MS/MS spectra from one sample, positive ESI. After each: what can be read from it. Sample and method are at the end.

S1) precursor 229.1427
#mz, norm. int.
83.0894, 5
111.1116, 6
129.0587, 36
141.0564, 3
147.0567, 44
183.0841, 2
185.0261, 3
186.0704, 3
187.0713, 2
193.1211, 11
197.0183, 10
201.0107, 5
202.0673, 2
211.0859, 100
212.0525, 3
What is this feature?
The ion is C12H21O4+. A better scan would help confirm this. Much of the strong signal is not assigned to this ion. tR 10.1 min.

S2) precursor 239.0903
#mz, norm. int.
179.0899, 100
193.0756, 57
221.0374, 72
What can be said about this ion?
Ion formula probably C12H15O5+. A better scan would help confirm this. Much of the strong signal is not assigned to this ion. tR 10.1 min.

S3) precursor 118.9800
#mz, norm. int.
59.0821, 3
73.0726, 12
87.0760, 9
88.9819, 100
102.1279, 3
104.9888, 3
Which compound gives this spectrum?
Reads as inorganic or metal-containing ion. A better scan would help confirm this. Estimated probability 0.78. tR 10.1 min.

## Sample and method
Species: Homo sapiens
MS platform: LTQ Orbitrap Velos (Thermo Scientific)
Material: maternal plasma
Title: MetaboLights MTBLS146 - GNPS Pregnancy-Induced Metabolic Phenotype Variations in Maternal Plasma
